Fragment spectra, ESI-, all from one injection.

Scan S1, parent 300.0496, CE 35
- (78.9585 | 100) (O3P-)
- (96.9691 | 53) (H2O4P-)
- (138.9795 | 3)
- (199.0004 | 5) (C4H8O7P-)
- (300.0482 | 29) (precursor)
Call: Tentatively N-Acetyl-D-Glucosamine 6-Phosphate, CC(=O)NC1C(O)OC(COP(=O)(O)O)C(O)C1O (C8H16NO9P, [M-H]-). Class: Organooxygen compounds. Retention 74 s.
Structure candidates for C8H16NO9P [M-H]-, most likely first: N-Acetyl-D-Glucosamine 6-Phosphate, CC(=O)NC1C(O)OC(COP(=O)(O)O)C(O)C1O, p=0.61; CC(=O)NC(C=O)C(O)C(O)C(O)COP(=O)(O)O, p=0.07; not listed, p=0.32

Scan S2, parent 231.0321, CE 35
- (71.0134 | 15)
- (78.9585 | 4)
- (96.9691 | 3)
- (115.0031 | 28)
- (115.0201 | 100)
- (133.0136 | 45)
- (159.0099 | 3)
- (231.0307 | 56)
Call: Not annotated. Retention 75 s.

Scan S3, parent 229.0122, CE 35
- (78.9585 | 96) (O3P-)
- (96.9691 | 100) (H2O4P-)
- (114.0555 | 4)
- (116.9280 | 3)
- (138.9795 | 11) (C2H4O5P- loss of C3H6O3)
- (190.8609 | 3)
- (192.8577 | 2)
- (211.0008 | 2)
- (229.0109 | 5) (precursor)
Call: Tentatively Ribose-5-phosphate, O=CC(O)C(O)C(O)COP(=O)(O)O (C5H11O8P, [M-H]-). Retention 76 s.
Structure candidates for C5H11O8P [M-H]-, most likely first: Ribose-5-phosphate, O=CC(O)C(O)C(O)COP(=O)(O)O, p=0.59; Ribose 5-phosphate, O=P(O)(O)OCC1OC(O)C(O)C1O, p=0.08; not listed, p=0.33

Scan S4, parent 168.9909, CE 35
- (78.9585 | 100) (O3P- loss of C3H6O3)
- (96.9691 | 97) (H2O4P- loss of C3H4O2)
Call: Tentatively Glyceraldehyde 3-phosphate, O=CC(O)COP(=O)(O)O (C3H7O6P, [M-H]-). Retention 76 s.
Structure candidates for C3H7O6P [M-H]-, most likely first: Glyceraldehyde 3-phosphate, O=CC(O)COP(=O)(O)O, p=0.61; not listed, p=0.39

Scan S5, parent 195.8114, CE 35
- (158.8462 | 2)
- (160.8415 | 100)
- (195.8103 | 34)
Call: Likely inorganic or metal-containing ion. Retention 77 s.

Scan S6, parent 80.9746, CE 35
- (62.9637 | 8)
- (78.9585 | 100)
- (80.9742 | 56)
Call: The ion is H2O3P-. Possibly formed in the source. Retention 77 s.

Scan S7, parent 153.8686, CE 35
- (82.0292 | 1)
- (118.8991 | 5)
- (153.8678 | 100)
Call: Likely inorganic or metal-containing ion. A better scan would help confirm this. Retention 77 s.

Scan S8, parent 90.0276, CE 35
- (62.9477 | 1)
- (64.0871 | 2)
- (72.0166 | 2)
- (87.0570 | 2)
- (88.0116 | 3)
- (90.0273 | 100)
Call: Tentative composition C3H5O3-. The selected precursor is its M+1 isotope peak. Retention 78 s.

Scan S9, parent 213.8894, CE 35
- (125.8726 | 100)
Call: Likely inorganic or metal-containing ion. A better scan would help confirm this. Retention 78 s.

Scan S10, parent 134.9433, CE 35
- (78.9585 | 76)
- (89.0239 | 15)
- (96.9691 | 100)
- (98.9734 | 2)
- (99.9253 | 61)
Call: Likely inorganic or metal-containing ion. The spectrum may be mixed. Retention 79 s.

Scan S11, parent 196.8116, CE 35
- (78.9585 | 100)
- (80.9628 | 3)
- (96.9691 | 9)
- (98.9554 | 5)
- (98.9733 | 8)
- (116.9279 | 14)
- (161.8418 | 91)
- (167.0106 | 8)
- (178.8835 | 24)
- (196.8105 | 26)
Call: Likely inorganic or metal-containing ion. The spectrum may be mixed. Retention 80 s.

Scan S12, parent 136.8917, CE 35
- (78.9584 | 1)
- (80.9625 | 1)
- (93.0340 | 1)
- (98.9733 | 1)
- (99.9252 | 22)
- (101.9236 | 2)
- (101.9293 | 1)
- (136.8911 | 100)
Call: Likely inorganic or metal-containing ion. Retention 80 s.

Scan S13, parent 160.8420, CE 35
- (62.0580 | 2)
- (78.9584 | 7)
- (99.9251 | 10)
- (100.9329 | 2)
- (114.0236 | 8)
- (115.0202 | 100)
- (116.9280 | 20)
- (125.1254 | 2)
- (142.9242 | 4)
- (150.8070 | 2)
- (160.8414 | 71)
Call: Likely inorganic or metal-containing ion. Retention 81 s.

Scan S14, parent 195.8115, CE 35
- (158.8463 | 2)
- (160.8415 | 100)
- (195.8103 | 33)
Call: Likely inorganic or metal-containing ion. Retention 82 s.

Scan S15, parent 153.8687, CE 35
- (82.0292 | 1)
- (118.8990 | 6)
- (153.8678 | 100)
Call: Likely inorganic or metal-containing ion. A better scan would help confirm this. Retention 82 s.

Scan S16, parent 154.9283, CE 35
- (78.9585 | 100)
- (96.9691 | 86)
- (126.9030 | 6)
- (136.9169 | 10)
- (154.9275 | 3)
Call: Likely inorganic or metal-containing ion. Retention 83 s.

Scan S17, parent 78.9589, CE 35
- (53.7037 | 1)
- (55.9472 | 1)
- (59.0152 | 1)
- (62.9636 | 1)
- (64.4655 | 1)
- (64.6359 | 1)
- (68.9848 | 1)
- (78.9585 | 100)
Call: Likely inorganic or metal-containing ion. Retention 84 s.

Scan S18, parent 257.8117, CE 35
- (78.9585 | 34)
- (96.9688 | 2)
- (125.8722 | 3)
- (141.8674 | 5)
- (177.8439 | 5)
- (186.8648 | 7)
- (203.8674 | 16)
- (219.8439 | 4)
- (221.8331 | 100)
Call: Likely inorganic or metal-containing ion. Retention 85 s.

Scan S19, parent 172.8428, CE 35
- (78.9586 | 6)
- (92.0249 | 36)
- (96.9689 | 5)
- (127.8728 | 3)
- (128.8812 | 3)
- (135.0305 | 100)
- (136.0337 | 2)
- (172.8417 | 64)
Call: Likely inorganic or metal-containing ion. A better scan would help confirm this. Retention 86 s.

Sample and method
Source: Homo sapiens
Instrument: Thermo Fusion Tribrid Orbitrap
Preparation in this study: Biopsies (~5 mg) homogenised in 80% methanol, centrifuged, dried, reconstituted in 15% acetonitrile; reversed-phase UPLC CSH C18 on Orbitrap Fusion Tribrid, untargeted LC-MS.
Treatment: after FMT-AID
Clinical group: ulcerative colitis
Material: colon biopsy
Sample metadata: factor: Post-FMT; chromatography: Reversed phase; ACQUITY UPLC CSH C18 (100 x 1 mm, 1.7 um)
Dataset: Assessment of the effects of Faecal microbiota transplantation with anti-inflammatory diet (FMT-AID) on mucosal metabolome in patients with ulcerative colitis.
